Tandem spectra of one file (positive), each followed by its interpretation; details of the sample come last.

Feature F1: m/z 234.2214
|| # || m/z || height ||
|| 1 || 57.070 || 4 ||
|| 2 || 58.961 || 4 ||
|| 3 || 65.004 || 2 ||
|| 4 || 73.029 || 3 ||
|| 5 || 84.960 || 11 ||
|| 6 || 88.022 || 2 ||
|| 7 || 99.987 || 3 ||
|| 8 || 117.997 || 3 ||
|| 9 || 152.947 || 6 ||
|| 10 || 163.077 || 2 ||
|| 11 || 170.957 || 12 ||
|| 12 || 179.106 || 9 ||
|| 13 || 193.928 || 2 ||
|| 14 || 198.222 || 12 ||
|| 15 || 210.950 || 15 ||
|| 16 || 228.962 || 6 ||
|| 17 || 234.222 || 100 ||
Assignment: Low-mass fragments fit 57.070 C4H9+. Retention time: 4.9 min.

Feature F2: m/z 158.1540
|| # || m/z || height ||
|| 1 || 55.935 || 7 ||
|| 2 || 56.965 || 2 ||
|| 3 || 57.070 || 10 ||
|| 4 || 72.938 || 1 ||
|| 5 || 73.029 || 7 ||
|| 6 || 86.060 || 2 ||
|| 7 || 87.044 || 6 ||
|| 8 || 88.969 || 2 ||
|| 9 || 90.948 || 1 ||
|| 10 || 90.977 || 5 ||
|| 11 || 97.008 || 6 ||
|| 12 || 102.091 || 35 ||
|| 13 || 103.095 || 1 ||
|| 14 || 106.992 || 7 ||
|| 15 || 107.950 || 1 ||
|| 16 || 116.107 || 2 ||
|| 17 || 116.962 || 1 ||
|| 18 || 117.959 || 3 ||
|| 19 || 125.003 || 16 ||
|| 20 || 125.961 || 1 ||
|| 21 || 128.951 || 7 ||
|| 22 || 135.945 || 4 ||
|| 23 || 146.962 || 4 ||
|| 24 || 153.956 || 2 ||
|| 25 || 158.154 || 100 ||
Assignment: Ion C9H20NO+, likely [M+H]+ of C9H19NO; structure open. Retention time: 5.3 min.

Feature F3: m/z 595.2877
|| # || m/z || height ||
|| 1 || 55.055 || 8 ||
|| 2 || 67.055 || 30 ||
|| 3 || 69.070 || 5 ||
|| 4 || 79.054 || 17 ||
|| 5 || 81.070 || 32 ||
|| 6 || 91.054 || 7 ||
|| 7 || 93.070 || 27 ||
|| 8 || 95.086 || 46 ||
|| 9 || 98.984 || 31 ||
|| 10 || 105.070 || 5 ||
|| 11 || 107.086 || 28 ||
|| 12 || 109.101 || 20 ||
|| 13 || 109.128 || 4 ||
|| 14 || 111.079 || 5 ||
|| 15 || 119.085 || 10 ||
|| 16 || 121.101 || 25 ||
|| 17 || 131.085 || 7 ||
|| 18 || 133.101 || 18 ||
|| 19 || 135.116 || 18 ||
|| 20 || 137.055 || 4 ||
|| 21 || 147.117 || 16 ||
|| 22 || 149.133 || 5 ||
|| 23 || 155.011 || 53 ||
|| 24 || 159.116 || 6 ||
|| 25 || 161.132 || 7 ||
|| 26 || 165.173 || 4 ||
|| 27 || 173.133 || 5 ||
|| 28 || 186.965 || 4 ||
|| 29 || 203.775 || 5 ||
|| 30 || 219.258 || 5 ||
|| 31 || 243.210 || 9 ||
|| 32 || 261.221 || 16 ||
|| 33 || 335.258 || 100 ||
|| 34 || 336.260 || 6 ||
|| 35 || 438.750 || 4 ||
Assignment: A weak lead: LPI 18:3, C27H47O12P, [M+H]+. Retention time: 5.5 min.
Peak assignments: 335.258: C21H35O3+; 261.221: C18H29O+; 243.210: C18H27+; 173.133: C13H17+; 161.132: C12H17+; 159.116: C12H15+; 155.011: C3H8O5P+; 149.133: C11H17+; 147.117: C11H15+; 135.116: C10H15+; 133.101: C10H13+; 131.085: C10H11+; 121.101: C9H13+; 119.085: C9H11+; 111.079: C7H11O+; 109.101: C8H13+; 107.086: C8H11+; 105.070: C8H9+; 98.984: H4O4P+; 95.086: C7H11+; 93.070: C7H9+; 91.054: C7H7+; 81.070: C6H9+; 79.054: C6H7+; 69.070: C5H9+; 67.055: C5H7+; 55.055: C4H7+

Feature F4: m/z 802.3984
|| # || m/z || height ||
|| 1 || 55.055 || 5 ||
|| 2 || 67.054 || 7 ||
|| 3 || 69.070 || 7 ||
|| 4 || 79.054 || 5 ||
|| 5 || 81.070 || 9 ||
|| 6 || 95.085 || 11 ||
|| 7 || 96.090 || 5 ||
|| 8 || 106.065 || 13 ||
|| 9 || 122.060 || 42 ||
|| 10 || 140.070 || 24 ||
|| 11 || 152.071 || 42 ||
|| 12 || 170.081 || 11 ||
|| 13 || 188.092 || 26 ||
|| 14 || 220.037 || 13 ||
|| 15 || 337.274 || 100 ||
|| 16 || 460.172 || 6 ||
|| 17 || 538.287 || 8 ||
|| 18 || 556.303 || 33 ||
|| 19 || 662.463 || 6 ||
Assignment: Low-mass fragments fit 152.071 C8H10NO2+, 122.060 C7H8NO+, 106.065 C7H8N+, 95.085 C7H11+, 81.070 C6H9+, 79.054 C6H7+, 69.070 C5H9+, 67.054 C5H7+, 55.055 C4H7+. Retention time: 5.6 min.

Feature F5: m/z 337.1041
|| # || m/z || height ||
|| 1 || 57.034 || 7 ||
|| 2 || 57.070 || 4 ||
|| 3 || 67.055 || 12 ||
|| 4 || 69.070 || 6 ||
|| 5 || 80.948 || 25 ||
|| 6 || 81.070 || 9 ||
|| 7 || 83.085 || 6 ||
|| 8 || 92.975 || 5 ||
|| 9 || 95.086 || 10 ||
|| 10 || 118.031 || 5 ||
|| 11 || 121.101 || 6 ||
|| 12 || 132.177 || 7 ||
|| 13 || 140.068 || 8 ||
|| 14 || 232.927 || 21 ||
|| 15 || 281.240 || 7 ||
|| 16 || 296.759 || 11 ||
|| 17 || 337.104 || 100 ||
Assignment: Tentative composition C18H18NaO5+. This spectrum alone may not be enough to confirm it. Retention time: 5.7 min.

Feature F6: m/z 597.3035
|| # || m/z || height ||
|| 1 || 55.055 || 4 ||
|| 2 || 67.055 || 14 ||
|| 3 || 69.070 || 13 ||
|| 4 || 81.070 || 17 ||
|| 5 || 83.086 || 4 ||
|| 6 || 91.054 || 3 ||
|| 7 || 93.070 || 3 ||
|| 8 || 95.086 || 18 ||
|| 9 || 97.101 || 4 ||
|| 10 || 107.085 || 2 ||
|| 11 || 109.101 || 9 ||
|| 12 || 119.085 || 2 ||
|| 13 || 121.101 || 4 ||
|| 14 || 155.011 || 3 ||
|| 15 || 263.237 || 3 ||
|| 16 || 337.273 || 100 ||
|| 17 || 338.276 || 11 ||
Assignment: A weak lead: LPI 18:2, C27H49O12P, [M+H]+. Retention time: 5.7 min.
Peak assignments: 337.273: C21H37O3+; 109.101: C8H13+; 95.086: C7H11+; 83.086: C6H11+; 81.070: C6H9+; 69.070: C5H9+; 67.055: C5H7+; 55.055: C4H7+

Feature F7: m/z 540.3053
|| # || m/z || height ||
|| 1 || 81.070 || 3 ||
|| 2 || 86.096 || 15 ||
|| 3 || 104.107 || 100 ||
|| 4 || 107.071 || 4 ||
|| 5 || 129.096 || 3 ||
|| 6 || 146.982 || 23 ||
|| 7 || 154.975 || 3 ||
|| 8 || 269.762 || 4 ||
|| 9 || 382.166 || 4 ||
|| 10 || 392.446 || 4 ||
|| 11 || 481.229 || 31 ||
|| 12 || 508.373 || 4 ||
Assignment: Ion C26H48NNaO7P+, likely [M+Na]+ of C26H48NO7P; structure open. Class: Glycerophospholipids. Retention time: 5.7 min.
Peak assignments: 146.982: C2H5NaO4P+; 107.071: C4H11O3+; 104.107: C5H14NO+; 86.096: C5H12N+

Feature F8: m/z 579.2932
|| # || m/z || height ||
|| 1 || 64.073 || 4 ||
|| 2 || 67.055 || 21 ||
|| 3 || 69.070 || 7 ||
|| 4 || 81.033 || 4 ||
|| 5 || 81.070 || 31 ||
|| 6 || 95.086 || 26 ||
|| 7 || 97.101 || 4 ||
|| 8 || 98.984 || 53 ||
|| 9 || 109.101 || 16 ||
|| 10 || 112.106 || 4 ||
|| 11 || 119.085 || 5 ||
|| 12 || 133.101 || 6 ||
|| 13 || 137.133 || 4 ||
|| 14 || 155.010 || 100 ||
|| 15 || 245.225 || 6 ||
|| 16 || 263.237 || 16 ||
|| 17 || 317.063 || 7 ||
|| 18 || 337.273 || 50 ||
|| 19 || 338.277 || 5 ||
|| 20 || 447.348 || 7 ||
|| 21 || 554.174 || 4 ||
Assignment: Tentative composition C27H48O11P+. Class: Glycerophospholipids. Retention time: 5.8 min.
Peak assignments: 337.273: C21H37O3+; 317.063: C9H18O10P+; 263.237: C18H31O+; 155.010: C3H8O5P+; 137.133: C10H17+; 133.101: C10H13+; 119.085: C9H11+; 109.101: C8H13+; 98.984: H4O4P+; 95.086: C7H11+; 81.070: C6H9+; 81.033: C5H5O+; 69.070: C5H9+; 67.055: C5H7+

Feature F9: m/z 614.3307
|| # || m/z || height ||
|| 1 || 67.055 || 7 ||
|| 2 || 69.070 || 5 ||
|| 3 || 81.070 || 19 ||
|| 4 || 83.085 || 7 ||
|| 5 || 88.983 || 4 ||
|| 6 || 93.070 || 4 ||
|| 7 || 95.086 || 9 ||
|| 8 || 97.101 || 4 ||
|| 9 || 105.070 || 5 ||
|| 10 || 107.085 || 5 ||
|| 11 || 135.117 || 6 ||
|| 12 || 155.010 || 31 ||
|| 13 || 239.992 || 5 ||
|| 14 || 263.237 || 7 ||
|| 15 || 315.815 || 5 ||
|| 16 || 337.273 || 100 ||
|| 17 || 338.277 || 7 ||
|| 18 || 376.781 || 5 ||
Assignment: A weak lead: LPI 18:2, C27H49O12P, [M+NH4]+. Retention time: 5.8 min.
Peak assignments: 337.273: C21H37O3+; 263.237: C18H31O+; 155.010: C3H8O5P+; 135.117: C10H15+; 107.085: C8H11+; 105.070: C8H9+; 97.101: C7H13+; 95.086: C7H11+; 93.070: C7H9+; 83.085: C6H11+; 81.070: C6H9+; 69.070: C5H9+; 67.055: C5H7+

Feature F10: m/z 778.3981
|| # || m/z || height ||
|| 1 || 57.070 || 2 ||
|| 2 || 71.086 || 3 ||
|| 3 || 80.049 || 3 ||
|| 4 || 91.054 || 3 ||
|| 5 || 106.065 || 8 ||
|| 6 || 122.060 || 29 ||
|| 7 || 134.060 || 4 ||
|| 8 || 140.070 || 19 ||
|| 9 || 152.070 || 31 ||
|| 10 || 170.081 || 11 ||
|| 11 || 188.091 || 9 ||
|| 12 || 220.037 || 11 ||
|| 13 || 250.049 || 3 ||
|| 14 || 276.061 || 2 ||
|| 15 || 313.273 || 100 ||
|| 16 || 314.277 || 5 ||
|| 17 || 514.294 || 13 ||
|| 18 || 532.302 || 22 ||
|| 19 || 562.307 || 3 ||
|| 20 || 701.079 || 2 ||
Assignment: Low-mass fragments fit 170.081 C8H12NO3+, 122.060 C7H8NO+, 106.065 C7H8N+. Retention time: 5.8 min.

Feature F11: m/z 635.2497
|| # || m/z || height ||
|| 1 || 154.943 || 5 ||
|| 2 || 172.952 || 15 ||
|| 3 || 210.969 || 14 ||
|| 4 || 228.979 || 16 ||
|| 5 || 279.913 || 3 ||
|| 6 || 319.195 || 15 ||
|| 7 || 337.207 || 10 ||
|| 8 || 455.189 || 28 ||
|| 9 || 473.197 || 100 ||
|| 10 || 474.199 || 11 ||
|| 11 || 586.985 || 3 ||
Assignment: Mass differences fit C6H10O5 to 473.197, C6H12O6 to 455.189. Candidate ion formulas, none certain: C30H46NaO9P2+ (score 0.10, explains 92%). Retention time: 5.8 min.

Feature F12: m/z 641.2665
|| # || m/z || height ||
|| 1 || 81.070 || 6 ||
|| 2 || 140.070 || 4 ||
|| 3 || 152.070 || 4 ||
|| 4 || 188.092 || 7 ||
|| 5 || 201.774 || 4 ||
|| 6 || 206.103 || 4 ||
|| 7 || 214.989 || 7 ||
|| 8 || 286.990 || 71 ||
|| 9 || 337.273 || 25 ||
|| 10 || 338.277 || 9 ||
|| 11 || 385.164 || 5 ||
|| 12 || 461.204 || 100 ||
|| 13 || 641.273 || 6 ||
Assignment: Mass differences fit C6H12O6 to 461.204. Low-mass fragments fit 81.070 C6H9+. Retention time: 5.8 min.

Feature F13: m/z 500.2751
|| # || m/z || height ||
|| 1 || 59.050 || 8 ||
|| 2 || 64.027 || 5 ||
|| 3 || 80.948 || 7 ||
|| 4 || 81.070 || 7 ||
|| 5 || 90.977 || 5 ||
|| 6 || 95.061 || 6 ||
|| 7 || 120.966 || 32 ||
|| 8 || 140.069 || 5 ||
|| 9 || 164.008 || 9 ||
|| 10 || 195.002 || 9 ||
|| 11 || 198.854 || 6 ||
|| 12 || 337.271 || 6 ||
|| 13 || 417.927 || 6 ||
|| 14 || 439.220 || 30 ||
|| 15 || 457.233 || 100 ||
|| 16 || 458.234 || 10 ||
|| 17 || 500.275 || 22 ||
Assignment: A weak lead: LPE 18:2, C23H44NO7P, [M+Na]+. Retention time: 5.9 min.
Peak assignments: 500.275: C23H44NNaO7P+ precursor; 457.233: C21H39NaO7P+ (loss of C2H5N); 439.220: C21H37NaO6P+ (loss of C2H7NO); 337.271: C19H38NaO3+ (loss of C4H6NO4P); 195.002: C3H9NaO6P+; 164.008: C2H8NNaO4P+; 140.069: C5H11NNaO2+; 81.070: C6H9+; 59.050: C3H7O+

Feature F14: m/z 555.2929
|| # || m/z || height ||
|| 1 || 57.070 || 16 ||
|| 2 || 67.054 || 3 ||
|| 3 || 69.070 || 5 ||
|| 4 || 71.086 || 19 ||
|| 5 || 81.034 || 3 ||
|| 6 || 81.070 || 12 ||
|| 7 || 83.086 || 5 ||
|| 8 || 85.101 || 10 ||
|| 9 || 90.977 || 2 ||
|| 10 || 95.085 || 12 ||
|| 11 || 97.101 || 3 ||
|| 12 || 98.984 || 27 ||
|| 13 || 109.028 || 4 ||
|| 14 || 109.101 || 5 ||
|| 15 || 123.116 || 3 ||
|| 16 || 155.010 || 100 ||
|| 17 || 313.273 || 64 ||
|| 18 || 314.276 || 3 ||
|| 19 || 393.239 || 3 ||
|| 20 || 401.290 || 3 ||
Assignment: Probably LPI 16:0, C25H49O12P, as [M+H-H2O]+. Retention time: 6.0 min.
Peak assignments: 313.273: C19H37O3+; 155.010: C3H8O5P+; 109.101: C8H13+; 98.984: H4O4P+; 95.085: C7H11+; 85.101: C6H13+; 83.086: C6H11+; 81.070: C6H9+; 71.086: C5H11+; 69.070: C5H9+; 57.070: C4H9+

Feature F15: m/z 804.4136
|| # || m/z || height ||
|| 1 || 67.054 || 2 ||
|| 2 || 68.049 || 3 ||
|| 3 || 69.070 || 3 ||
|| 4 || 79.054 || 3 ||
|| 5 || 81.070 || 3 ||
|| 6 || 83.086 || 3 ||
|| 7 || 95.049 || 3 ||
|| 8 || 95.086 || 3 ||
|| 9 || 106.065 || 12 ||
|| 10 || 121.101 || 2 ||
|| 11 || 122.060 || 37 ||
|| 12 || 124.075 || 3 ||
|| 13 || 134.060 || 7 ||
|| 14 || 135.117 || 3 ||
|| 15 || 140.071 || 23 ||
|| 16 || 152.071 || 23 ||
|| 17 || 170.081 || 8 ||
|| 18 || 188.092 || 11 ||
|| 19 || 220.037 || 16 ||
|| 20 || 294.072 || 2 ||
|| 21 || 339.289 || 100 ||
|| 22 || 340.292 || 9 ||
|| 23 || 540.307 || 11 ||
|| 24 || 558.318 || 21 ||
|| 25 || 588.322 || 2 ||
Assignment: Low-mass fragments fit 170.081 C8H12NO3+, 152.071 C8H10NO2+, 140.071 C7H10NO2+, 122.060 C7H8NO+, 106.065 C7H8N+. Retention time: 6.0 min.

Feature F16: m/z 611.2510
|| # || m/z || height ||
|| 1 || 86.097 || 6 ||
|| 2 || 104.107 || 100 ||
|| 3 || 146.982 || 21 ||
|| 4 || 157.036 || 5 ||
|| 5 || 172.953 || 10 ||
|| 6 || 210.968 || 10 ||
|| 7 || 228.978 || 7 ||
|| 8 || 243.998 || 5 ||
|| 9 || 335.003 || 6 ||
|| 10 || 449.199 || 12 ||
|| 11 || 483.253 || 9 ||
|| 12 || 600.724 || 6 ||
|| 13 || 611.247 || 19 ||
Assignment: Mass differences fit C6H10O5 to 449.199. Low-mass fragments fit 104.107 C5H14NO+, 86.097 C5H12N+. Commonly read as 104.107 (choline), though other structures fit. Retention time: 6.0 min.

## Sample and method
Study organism: Homo sapiens
MS platform: Q Exactive
Preparation in this study: Thermo Q Exactive, C18 reversed-phase UHPLC, positive polarity data-dependent LC-MS/MS.
Study design: Commercial baby formula products were profiled by untargeted LC-MS/MS as part of a food metabolomics project. The design is a small set of different formula products plus a solvent blank, without replicates.
Product: Abbot Pro Advance
Method: C18 RP-UHPLC, positive mode, Q Exactive
Material: baby formula
Data set: FOOD Project - Baby Formula
